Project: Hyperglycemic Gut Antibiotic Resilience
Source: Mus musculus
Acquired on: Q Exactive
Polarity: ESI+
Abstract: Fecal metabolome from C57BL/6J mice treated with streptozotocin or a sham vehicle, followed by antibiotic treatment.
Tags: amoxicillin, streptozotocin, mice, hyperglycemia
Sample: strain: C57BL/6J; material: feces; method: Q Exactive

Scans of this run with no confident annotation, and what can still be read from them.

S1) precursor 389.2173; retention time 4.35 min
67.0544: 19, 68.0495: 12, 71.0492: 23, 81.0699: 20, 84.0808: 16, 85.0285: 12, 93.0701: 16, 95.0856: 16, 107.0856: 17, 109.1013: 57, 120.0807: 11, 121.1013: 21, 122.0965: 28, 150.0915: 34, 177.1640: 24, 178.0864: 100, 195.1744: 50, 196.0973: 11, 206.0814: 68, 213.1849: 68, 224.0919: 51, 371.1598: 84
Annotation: Losses from the precursor: C6H8O6 to 213.1849. Low-mass fragments fit 150.0915 C9H12NO+, 122.0965 C8H12N+, 121.1013 C9H13+, 120.0807 C8H10N+, 109.1013 C8H13+, 107.0856 C8H11+, 95.0856 C7H11+, 93.0701 C7H9+, 85.0285 C4H5O2+, 84.0808 C5H10N+, 81.0699 C6H9+, 71.0492 C4H7O+, 68.0495 C4H6N+, 67.0544 C5H7+.

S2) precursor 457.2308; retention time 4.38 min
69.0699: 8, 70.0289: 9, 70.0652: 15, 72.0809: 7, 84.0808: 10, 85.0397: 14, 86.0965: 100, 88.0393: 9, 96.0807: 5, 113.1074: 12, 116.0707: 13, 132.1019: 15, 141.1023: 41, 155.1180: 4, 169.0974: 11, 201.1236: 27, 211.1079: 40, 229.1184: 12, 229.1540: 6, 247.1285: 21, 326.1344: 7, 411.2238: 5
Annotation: Low-mass fragments fit 169.0974 C8H13N2O2+, 141.1023 C7H13N2O+, 132.1019 C6H14NO2+, 116.0707 C5H10NO2+, 113.1074 C6H13N2+, 88.0393 C3H6NO2+, 86.0965 C5H12N+, 85.0397 C3H5N2O+, 84.0808 C5H10N+, 72.0809 C4H10N+, 70.0652 C4H8N+, 70.0289 C3H4NO+, 69.0699 C5H9+. Formula candidates: C20H33N4O8+, score 0.38.

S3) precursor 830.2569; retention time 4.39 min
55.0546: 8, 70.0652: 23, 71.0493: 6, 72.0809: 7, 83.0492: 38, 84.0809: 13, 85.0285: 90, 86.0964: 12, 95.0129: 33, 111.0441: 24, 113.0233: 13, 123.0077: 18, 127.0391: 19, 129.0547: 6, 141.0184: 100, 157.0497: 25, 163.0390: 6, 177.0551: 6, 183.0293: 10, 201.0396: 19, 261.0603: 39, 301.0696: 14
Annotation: Tentative composition C32H48NO24+.
Peaks:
  55.0546 = C4H7+
  71.0493 = C4H7O+
  83.0492 = C5H7O+
  85.0285 = C4H5O2+
  95.0129 = C5H3O2+
  111.0441 = C6H7O2+
  113.0233 = C5H5O3+
  127.0391 = C6H7O3+
  129.0547 = C6H9O3+
  141.0184 = C6H5O4+
  157.0497 = C7H9O4+
  163.0390 = C9H7O3+
  177.0551 = C10H9O3+
  183.0293 = C8H7O5+
  201.0396 = C8H9O6+
  261.0603 = C10H13O8+

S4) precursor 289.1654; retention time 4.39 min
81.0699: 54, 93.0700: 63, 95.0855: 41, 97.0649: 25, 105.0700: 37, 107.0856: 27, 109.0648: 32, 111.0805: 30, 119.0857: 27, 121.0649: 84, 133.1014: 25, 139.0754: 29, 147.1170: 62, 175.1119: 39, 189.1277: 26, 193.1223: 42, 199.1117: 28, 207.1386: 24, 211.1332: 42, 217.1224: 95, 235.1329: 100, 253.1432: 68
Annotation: Losses from the precursor: 2 H2O to 253.1432, 3 H2O to 235.1329. Low-mass fragments fit 111.0805 C7H11O+, 109.0648 C7H9O+, 107.0856 C8H11+, 97.0649 C6H9O+, 95.0855 C7H11+, 93.0700 C7H9+, 81.0699 C6H9+.

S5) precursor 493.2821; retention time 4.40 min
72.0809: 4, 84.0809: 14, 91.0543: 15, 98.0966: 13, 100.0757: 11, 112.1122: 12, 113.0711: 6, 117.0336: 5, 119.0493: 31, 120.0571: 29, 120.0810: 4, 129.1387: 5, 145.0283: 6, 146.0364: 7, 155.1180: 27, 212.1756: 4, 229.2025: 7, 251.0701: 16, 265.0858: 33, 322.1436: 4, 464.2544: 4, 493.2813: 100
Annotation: C28H37N4O4+; most likely C28H36N4O4 as [M+H]+. No structure assigned.
Structure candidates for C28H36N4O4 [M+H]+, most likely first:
  O=C1C2c3cc(ccc3OC2c2ccc(O)cc2)C2CC(O)=NCCCN1CCCCNCCCN2 24%
  O=C1CC2NCCCNCCCCN(CCCN1)C(=O)C=Cc1ccc(O)c(c1)Oc1ccc2cc1 20%
  O=C1CC2NCCCNCCCCN(CCCN1)C(=O)C1c3c(cccc32)OC1c1ccc(O)cc1 6%
  O=C1CC2NCCCCNCCCN(CCCN1)C(=O)C1c3cc2ccc3OC1c1ccc(O)cc1 3%
  other 47%
Peaks:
  72.0809 = C4H10N+
  84.0809 = C5H10N+
  91.0543 = C7H7+
  98.0966 = C6H12N+
  100.0757 = C5H10NO+
  112.1122 = C7H14N+
  113.0711 = C5H9N2O+
  117.0336 = C8H5O+
  119.0493 = C8H7O+
  120.0571 = C8H8O+•
  120.0810 = C8H10N+
  129.1387 = C7H17N2+
  145.0283 = C9H5O2+
  146.0364 = C9H6O2+•
  155.1180 = C8H15N2O+
  212.1756 = C11H22N3O+
  229.2025 = C11H25N4O+
  251.0701 = C16H11O3+
  265.0858 = C17H13O3+
  322.1436 = C20H20NO3+
  464.2544 = C27H34N3O4+
  493.2813 = C28H37N4O4+ precursor

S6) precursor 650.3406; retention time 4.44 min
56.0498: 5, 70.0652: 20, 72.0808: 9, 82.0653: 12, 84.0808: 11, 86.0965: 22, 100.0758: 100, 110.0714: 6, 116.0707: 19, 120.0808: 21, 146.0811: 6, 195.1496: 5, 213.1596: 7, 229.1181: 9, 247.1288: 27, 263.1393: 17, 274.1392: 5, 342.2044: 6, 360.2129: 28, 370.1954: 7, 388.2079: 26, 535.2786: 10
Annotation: C31H48N5O10+; most likely C31H47N5O10 as [M+H]+. No structure assigned.
Peaks:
  56.0498 = C3H6N+
  70.0652 = C4H8N+
  72.0808 = C4H10N+
  82.0653 = C5H8N+
  84.0808 = C5H10N+
  86.0965 = C5H12N+
  100.0758 = C5H10NO+
  110.0714 = C5H8N3+
  116.0707 = C5H10NO2+
  120.0808 = C8H10N+
  146.0811 = C6H12NO3+
  195.1496 = C11H19N2O+
  213.1596 = C11H21N2O2+
  229.1181 = C10H17N2O4+
  247.1288 = C10H19N2O5+
  263.1393 = C14H19N2O3+
  274.1392 = C11H20N3O5+
  360.2129 = C16H30N3O6+
  388.2079 = C17H30N3O7+

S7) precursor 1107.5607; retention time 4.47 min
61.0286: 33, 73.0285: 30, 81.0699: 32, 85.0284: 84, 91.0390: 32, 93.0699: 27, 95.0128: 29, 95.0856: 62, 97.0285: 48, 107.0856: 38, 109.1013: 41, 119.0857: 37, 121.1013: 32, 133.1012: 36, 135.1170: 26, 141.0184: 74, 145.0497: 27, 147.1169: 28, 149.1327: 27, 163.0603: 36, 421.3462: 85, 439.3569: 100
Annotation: [M+H]+ of C53H86O24; a weak lead is CC1(C)CC2C3=CCC4C5(C)CCC(OC6OC(C(=O)O)C(O)C(O)C6OC6OC(CO)C(O)C(O)C6OC6OC(CO)C(O)C(O)C6O)C(C)(CO)C5CCC4(C)C3(C)CCC2(C)C(OC2OCC(O)C(O)C2O)C1O or something close to it. Class: Prenol lipids.
Structure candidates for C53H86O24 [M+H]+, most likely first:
  Soyasaponin A2, CC1(C)CC2C3=CCC4C5(C)CCC(OC6OC(C(=O)O)C(O)C(O)C6OC6OC(CO)C(O)C(O)C6O)C(C)(CO)C5CCC4(C)C3(C)CCC2(C)C(OC2OCC(O)C(OC3OC(CO)C(O)C(O)C3O)C2O)C1O 30%
  CC1(C)CC2C3=CCC4C5(C)CCC(OC6OC(C(=O)O)C(O)C(O)C6OC6OC(CO)C(O)C(O)C6O)C(C)(CO)C5CCC4(C)C3(C)CCC2(C)C(OC2OCC(O)C(O)C2OC2OC(CO)C(O)C(O)C2O)C1O 12%
  CC1(C)CC2C3=CCC4C5(C)CCC(OC6OC(C(=O)O)C(O)C(O)C6OC6OC(CO)C(O)C(O)C6OC6OC(CO)C(O)C(O)C6O)C(C)(CO)C5CCC4(C)C3(C)CCC2(C)C(OC2OCC(O)C(O)C2O)C1O 6%
  CC1(C)CC(O)C2(CO)C(O)CC3(C)C(=CCC4C5(C)CCC(OC6OC(C(=O)O)C(O)C(OC7OCC(O)C(O)C7OC7OC(CO)C(O)C(O)C7O)C6OC6OC(CO)C(O)C(O)C6O)C(C)(C)C5CCC43C)C2C1 6%
  other 46%
Peaks:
  61.0286 = C2H5O2+
  73.0285 = C3H5O2+
  81.0699 = C6H9+
  85.0284 = C4H5O2+
  91.0390 = C3H7O3+
  93.0699 = C7H9+
  95.0128 = C5H3O2+
  95.0856 = C7H11+
  97.0285 = C5H5O2+
  107.0856 = C8H11+
  109.1013 = C8H13+
  119.0857 = C9H11+
  121.1013 = C9H13+
  133.1012 = C10H13+
  135.1170 = C10H15+
  141.0184 = C6H5O4+
  145.0497 = C6H9O4+
  147.1169 = C11H15+
  149.1327 = C11H17+
  163.0603 = C6H11O5+
  421.3462 = C30H45O+
  439.3569 = C30H47O2+

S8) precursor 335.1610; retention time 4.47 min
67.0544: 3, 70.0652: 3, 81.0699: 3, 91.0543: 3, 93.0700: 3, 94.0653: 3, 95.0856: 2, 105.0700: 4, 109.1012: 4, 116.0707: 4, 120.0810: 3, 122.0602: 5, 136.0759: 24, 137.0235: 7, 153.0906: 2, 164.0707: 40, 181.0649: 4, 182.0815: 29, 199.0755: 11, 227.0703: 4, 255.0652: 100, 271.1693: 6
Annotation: Tentative composition C17H23N2O5+. This ion alone may not settle the call.
Peaks:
  109.1012 = C8H13+
  116.0707 = C5H10NO2+
  122.0602 = C7H8NO+
  136.0759 = C8H10NO+
  137.0235 = C7H5O3+
  164.0707 = C9H10NO2+
  181.0649 = C13H9O+
  182.0815 = C9H12NO3+
  199.0755 = C13H11O2+
  227.0703 = C14H11O3+

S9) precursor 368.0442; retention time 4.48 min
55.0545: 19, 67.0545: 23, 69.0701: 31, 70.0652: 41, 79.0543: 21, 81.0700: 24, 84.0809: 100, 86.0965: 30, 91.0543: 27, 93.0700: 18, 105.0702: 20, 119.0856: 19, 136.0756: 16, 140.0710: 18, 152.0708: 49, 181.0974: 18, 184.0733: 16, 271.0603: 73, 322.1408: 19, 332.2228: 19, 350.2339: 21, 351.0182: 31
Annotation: The ion is C15H14NO8S+. This scan alone may not settle the call.
Peaks:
  55.0545 = C4H7+
  67.0545 = C5H7+
  69.0701 = C5H9+
  79.0543 = C6H7+
  81.0700 = C6H9+
  91.0543 = C7H7+
  93.0700 = C7H9+
  105.0702 = C8H9+
  119.0856 = C9H11+
  152.0708 = C8H10NO2+
  271.0603 = C15H11O5+
  351.0182 = C15H11O8S+

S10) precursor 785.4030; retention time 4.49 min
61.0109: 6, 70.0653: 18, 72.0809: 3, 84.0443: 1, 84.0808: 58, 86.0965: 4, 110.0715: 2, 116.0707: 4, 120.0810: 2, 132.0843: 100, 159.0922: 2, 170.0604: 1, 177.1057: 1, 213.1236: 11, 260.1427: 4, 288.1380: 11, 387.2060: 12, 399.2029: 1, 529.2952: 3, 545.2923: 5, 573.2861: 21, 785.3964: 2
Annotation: C38H57N8O8S+; most likely C38H56N8O8S as [M+H]+. No structure assigned.
Structure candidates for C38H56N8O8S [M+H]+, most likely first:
  CSCCC(C(=O)NC(CCC(N)=O)C(=O)NC(C(=O)NC(Cc1c[nH]c2ccccc12)C(=O)N1CCCC1C(=O)N1CCCC1C(=O)O)C(C)C)N(C)C (in silico) 10%
  other 90%
Peaks:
  61.0109 = C2H5S+
  70.0653 = C4H8N+
  84.0808 = C5H10N+
  86.0965 = C5H12N+
  132.0843 = C6H14NS+
  785.3964 = C38H57N8O8S+ precursor

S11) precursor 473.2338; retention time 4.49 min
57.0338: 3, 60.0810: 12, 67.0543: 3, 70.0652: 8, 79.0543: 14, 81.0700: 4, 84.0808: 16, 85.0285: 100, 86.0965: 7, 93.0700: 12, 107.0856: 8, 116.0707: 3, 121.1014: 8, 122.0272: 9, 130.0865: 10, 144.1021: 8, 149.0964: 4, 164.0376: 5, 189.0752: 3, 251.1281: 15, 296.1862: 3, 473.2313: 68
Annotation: Tentative composition C22H37N2O7S+. This scan alone may not settle the call.
Peaks:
  60.0810 = C3H10N+
  70.0652 = C4H8N+
  79.0543 = C6H7+
  84.0808 = C5H10N+
  85.0285 = C4H5O2+
  86.0965 = C5H12N+
  93.0700 = C7H9+
  107.0856 = C8H11+
  121.1014 = C9H13+
  122.0272 = C3H8NO2S+
  130.0865 = C6H12NO2+
  144.1021 = C7H14NO2+
  149.0964 = C10H13O+
  164.0376 = C5H10NO3S+
  251.1281 = C14H19O4+
  473.2313 = C22H37N2O7S+ precursor

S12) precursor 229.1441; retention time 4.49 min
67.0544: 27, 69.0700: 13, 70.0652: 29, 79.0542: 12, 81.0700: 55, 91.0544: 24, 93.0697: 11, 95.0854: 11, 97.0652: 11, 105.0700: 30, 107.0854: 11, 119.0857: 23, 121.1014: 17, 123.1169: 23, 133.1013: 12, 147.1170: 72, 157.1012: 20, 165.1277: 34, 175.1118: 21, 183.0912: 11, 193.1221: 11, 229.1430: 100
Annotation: Losses from the precursor: 2 H2O to 193.1221, 3 H2O to 175.1118, CH2O2 + H2O to 165.1277. Low-mass fragments fit 165.1277 C11H17O+, 123.1169 C9H15+, 121.1014 C9H13+, 107.0854 C8H11+, 97.0652 C6H9O+, 95.0854 C7H11+, 93.0697 C7H9+, 81.0700 C6H9+, 79.0542 C6H7+, 70.0652 C4H8N+, 69.0700 C5H9+, 67.0544 C5H7+.

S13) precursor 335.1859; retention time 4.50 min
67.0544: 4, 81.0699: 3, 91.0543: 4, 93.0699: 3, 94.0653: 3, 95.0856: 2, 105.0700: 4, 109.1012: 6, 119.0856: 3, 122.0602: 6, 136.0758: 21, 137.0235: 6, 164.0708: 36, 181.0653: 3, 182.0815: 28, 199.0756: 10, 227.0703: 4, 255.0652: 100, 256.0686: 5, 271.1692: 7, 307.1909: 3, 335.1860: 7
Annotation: Tentative composition C19H27O5+. Some main peaks are unassigned, so the spectrum may be mixed.

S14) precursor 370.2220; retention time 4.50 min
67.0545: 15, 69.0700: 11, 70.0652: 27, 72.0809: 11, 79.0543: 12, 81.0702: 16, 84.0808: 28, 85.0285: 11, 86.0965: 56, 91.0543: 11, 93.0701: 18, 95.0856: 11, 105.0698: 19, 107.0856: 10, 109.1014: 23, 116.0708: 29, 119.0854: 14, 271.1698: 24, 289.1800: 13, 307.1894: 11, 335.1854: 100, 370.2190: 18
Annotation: Tentative composition C19H32NO6+.
Peaks:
  67.0545 = C5H7+
  69.0700 = C5H9+
  79.0543 = C6H7+
  81.0702 = C6H9+
  85.0285 = C4H5O2+
  91.0543 = C7H7+
  93.0701 = C7H9+
  95.0856 = C7H11+
  105.0698 = C8H9+
  107.0856 = C8H11+
  109.1014 = C8H13+
  119.0854 = C9H11+
  271.1698 = C18H23O2+
  289.1800 = C18H25O3+
  307.1894 = C18H27O4+
  335.1854 = C19H27O5+
  370.2190 = C19H32NO6+ precursor

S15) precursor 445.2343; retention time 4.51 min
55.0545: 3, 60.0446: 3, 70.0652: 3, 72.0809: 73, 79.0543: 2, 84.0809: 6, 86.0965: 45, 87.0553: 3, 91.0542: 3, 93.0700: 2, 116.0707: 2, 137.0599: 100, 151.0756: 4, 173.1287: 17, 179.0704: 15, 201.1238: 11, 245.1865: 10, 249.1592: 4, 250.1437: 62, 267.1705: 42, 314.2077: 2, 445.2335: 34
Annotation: Tentatively JBIR-94, COc1cc(CCC(=O)NCCCCNC(=O)CCc2ccc(O)c(OC)c2)ccc1O (C24H32N2O6, [M+H]+). Class: Phenols.
Structure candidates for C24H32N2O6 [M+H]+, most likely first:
  JBIR-94, COc1cc(CCC(=O)NCCCCNC(=O)CCc2ccc(O)c(OC)c2)ccc1O 60%
  COc1ccc(CCC(=O)NCCCCNC(=O)CCc2ccc(OC)c(O)c2)cc1O (in silico) 3%
  other 37%
Peaks:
  72.0809 = C4H10N+
  84.0809 = C5H10N+
  86.0965 = C5H12N+
  137.0599 = C8H9O2+
  151.0756 = C9H11O2+
  173.1287 = C8H17N2O2+
  179.0704 = C10H11O3+
  201.1238 = C9H17N2O3+
  245.1865 = C12H25N2O3+
  250.1437 = C14H20NO3+
  267.1705 = C14H23N2O3+
  445.2335 = C24H33N2O6+ precursor
